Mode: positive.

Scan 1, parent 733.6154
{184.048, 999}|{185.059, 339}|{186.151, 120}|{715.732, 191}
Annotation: Tentative composition C41H84N2O6P+. The selected precursor is its M+2 isotope peak. RT = 1233 s

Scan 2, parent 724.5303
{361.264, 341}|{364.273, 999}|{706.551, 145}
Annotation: Tentative composition C41H75NO7P+. RT = 1224 s

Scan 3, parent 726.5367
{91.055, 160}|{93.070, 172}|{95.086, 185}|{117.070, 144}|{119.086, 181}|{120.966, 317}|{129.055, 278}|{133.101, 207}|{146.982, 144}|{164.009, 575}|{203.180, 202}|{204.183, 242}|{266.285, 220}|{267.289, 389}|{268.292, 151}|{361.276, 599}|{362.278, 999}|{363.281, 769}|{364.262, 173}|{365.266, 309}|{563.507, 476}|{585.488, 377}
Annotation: Tentative composition C41H75NO7P+. The selected precursor is its M+2 isotope peak. RT = 1220 s

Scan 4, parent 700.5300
{292.301, 111} [C20H38N+]|{311.260, 999} [C19H35O3+]|{339.291, 46} [C21H39O3+]|{390.279, 111} [C20H41NO4P+]
Annotation: Likely the lipid PE O-34:3 (C39H74NO7P, [M+H]+). Confidence 0.90. RT = 1227 s

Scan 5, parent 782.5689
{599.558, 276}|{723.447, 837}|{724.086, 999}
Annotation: Tentative composition C42H82NNaO8P+. This scan alone may not settle the call. Much of the strong signal is not assigned to this ion. RT = 1239 s

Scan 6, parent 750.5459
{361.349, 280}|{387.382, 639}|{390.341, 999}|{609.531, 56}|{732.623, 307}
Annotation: Tentative composition C43H77NO7P+. This scan alone may not settle the call. RT = 1222 s

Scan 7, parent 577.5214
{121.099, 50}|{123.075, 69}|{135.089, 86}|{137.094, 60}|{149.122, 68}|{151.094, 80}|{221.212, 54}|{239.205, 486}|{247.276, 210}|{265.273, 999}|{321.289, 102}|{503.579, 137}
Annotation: The ion is C37H69O4+. This scan alone may not settle the call. Much of the strong signal is not assigned to this ion. RT = 1259 s

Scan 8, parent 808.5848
{146.983, 999} [C2H5NaO4P+]|{184.074, 53}|{265.254, 57} [C18H33O+]|{467.256, 72} [C23H41NaO6P+]|{603.538, 428} [C39H71O4+]|{625.520, 663}|{749.513, 170} [C41H75NaO8P+]|{808.587, 60} [C44H84NNaO8P+ (precursor)]
Annotation: Tentative composition C44H84NNaO8P+. This scan alone may not settle the call. Confidence 0.75. RT = 1254 s

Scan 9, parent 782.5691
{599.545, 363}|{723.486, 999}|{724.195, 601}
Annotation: Tentative composition C42H82NNaO8P+. RT = 1230 s

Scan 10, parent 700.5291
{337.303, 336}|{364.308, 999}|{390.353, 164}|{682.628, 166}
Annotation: Tentative composition C39H75NO7P+. This scan alone may not settle the call. RT = 1240 s

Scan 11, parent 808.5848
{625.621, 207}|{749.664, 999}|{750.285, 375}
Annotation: Tentative composition C44H84NNaO8P+. This scan alone may not settle the call. Much of the strong signal is not assigned to this ion. RT = 1255 s

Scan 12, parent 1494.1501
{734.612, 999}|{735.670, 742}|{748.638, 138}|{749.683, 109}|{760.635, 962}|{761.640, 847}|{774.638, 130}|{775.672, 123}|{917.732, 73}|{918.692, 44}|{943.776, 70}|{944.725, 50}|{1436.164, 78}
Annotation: Tentative composition C80H164N2NaO16P2+. This ion alone may not settle the call. Much of the strong signal is not assigned to this ion. RT = 1228 s

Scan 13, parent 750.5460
{266.305, 41}|{361.325, 186}|{364.302, 999} [C26H38N+]|{387.313, 533}|{390.329, 728}|{732.584, 239}
Annotation: Tentative composition C43H77NO7P+. Confidence 0.78. RT = 1231 s

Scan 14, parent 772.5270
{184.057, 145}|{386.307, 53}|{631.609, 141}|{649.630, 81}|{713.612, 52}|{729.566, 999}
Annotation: Tentative composition C43H76NNaO7P+. This scan alone may not settle the call. Much of the strong signal is not assigned to this ion. RT = 1229 s

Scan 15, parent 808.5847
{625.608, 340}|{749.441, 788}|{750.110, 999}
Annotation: The ion is C44H84NNaO8P+. This scan alone may not settle the call. Much of the strong signal is not assigned to this ion. RT = 1245 s

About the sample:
Source: Homo sapiens
Acquired on: LTQ Orbitrap Velos
Strain: HEK293T
Material: cells
Time: 48 h
Treatment: GFP plasmid
Dataset: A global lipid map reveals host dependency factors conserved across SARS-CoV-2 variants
